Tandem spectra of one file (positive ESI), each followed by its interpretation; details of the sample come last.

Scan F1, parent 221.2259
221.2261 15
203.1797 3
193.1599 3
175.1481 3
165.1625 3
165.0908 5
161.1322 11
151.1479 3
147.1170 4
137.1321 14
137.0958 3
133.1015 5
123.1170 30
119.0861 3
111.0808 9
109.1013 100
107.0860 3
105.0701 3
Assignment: Fragments with one fitting formula: 137.1321 C10H17+, 123.1170 C9H15+, 109.1013 C8H13+. Formula: undetermined. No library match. Eluted at 416 s.

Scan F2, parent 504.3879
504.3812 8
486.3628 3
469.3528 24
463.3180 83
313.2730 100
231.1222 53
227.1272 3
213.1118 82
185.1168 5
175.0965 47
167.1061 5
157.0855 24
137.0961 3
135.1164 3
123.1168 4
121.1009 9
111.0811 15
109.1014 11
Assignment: Fragments with one fitting formula: 121.1009 C9H13+, 111.0811 C7H11O+, 109.1014 C8H13+. Formula: undetermined. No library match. Eluted at 416 s.

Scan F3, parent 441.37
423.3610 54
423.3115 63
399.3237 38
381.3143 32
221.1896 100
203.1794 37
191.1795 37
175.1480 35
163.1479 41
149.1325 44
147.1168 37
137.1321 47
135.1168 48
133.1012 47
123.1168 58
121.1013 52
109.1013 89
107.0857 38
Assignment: Possibly a dimer of the ion at 221.1896. Fragments with one fitting formula: 163.1479 C12H19+, 149.1325 C11H17+, 147.1168 C11H15+, 137.1321 C10H17+, 135.1168 C10H15+, 133.1012 C10H13+, 123.1168 C9H15+, 121.1013 C9H13+, 109.1013 C8H13+, 107.0857 C8H11+. Formula: undetermined. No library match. Eluted at 418 s.

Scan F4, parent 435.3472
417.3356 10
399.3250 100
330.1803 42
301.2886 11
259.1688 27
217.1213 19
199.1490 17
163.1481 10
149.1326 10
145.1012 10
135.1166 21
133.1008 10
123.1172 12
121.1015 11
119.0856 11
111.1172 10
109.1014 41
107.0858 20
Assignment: Fragments with one fitting formula: 163.1481 C12H19+, 149.1326 C11H17+, 145.1012 C11H13+, 135.1166 C10H15+, 133.1008 C10H13+, 123.1172 C9H15+, 121.1015 C9H13+, 119.0856 C9H11+, 111.1172 C8H15+, 109.1014 C8H13+, 107.0858 C8H11+. Formula: undetermined. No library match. Eluted at 419 s.

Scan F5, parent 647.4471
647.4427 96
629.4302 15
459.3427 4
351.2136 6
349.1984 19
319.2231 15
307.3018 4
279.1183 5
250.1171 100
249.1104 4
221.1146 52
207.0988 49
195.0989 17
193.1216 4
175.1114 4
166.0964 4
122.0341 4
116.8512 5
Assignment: Formula: undetermined. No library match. Eluted at 419 s.

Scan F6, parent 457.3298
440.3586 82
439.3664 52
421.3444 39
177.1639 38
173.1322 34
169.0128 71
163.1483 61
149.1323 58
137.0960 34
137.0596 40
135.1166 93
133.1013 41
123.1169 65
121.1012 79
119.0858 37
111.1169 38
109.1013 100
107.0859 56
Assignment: Fragments with one fitting formula: 173.1322 C13H17+, 163.1483 C12H19+, 149.1323 C11H17+, 135.1166 C10H15+, 133.1013 C10H13+, 123.1169 C9H15+, 121.1012 C9H13+, 119.0858 C9H11+, 111.1169 C8H15+, 109.1013 C8H13+, 107.0859 C8H11+. Formula: undetermined. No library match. Eluted at 419 s.

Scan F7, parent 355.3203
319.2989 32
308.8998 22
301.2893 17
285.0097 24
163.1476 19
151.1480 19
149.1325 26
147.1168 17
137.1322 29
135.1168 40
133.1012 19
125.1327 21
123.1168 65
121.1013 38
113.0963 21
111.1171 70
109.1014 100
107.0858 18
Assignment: Fragments with one fitting formula: 151.1480 C11H19+, 149.1325 C11H17+, 147.1168 C11H15+, 137.1322 C10H17+, 135.1168 C10H15+, 133.1012 C10H13+, 125.1327 C9H17+, 123.1168 C9H15+, 121.1013 C9H13+, 113.0963 C7H13O+, 111.1171 C8H15+, 109.1014 C8H13+, 107.0858 C8H11+. Formula: undetermined. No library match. Eluted at 419 s.

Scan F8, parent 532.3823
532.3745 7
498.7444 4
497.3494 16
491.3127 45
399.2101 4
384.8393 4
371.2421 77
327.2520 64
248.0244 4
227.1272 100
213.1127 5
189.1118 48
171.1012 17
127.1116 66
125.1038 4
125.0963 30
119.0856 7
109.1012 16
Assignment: Fragments with one fitting formula: 125.0963 C8H13O+, 119.0856 C9H11+, 109.1012 C8H13+. Formula: undetermined. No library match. Eluted at 420 s.

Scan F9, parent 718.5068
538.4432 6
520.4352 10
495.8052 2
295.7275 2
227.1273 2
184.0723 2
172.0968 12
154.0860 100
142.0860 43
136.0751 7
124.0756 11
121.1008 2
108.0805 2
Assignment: Formula: undetermined. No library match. Eluted at 420 s.

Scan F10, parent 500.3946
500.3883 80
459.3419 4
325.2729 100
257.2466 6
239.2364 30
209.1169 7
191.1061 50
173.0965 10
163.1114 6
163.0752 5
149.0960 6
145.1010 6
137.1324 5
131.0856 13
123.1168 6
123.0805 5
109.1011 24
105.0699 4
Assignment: Fragments with one fitting formula: 145.1010 C11H13+, 131.0856 C10H11+, 123.1168 C9H15+, 109.1011 C8H13+. Formula: undetermined. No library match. Eluted at 421 s.

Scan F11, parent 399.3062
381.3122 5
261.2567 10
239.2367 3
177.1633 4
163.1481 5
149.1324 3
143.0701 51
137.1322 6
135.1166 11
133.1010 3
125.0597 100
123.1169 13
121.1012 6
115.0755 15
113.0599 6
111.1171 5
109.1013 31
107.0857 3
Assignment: Fragments with one fitting formula: 163.1481 C12H19+, 137.1322 C10H17+, 135.1166 C10H15+, 125.0597 C7H9O2+, 123.1169 C9H15+, 121.1012 C9H13+, 115.0755 C6H11O2+, 113.0599 C6H9O2+, 109.1013 C8H13+. Formula: undetermined. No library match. Eluted at 422 s.

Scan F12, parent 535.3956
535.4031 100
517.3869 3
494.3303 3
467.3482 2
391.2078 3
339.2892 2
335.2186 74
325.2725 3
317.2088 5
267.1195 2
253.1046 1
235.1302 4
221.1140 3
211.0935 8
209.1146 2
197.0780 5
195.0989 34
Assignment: Formula: undetermined. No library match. Eluted at 422 s.

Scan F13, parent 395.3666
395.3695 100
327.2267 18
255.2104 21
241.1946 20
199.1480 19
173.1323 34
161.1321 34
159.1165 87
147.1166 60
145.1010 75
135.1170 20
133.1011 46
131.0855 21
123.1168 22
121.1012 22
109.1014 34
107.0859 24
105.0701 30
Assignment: Fragments with one fitting formula: 173.1323 C13H17+, 161.1321 C12H17+, 159.1165 C12H15+, 147.1166 C11H15+, 145.1010 C11H13+, 135.1170 C10H15+, 133.1011 C10H13+, 131.0855 C10H11+, 123.1168 C9H15+, 121.1012 C9H13+, 109.1014 C8H13+, 107.0859 C8H11+, 105.0701 C8H9+. Formula: undetermined. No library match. Eluted at 422 s.

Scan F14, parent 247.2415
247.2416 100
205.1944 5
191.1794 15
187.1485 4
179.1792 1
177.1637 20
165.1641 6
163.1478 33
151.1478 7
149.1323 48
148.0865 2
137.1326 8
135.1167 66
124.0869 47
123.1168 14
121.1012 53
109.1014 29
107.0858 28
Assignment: Fragments with one fitting formula: 165.1641 C12H21+, 163.1478 C12H19+, 151.1478 C11H19+, 149.1323 C11H17+, 137.1326 C10H17+, 135.1167 C10H15+, 123.1168 C9H15+, 121.1012 C9H13+, 109.1014 C8H13+, 107.0858 C8H11+. Formula: undetermined. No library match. Eluted at 422 s.

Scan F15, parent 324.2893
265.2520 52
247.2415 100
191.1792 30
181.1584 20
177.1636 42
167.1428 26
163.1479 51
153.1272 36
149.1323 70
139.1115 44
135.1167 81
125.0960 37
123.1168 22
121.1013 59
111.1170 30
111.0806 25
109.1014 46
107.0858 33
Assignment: Fragments with one fitting formula: 163.1479 C12H19+, 149.1323 C11H17+, 135.1167 C10H15+, 123.1168 C9H15+, 121.1013 C9H13+, 111.1170 C8H15+, 111.0806 C7H11O+, 109.1014 C8H13+, 107.0858 C8H11+. Formula: undetermined. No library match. Eluted at 423 s.

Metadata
Listed for the study as a whole: Homo sapiens, Felis catus
Instrument: qExactive
Study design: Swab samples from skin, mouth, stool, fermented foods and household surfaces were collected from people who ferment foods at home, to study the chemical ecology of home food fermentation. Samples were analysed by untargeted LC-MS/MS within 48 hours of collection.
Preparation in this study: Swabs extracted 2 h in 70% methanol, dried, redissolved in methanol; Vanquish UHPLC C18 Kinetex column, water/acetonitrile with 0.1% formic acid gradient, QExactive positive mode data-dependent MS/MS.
Sample: extract: 70% methanol swab extract; method: C18 reversed phase, positive mode, QExactive, data-dependent MS/MS
Project: Fermentation Festival Samples GNPS
MassIVE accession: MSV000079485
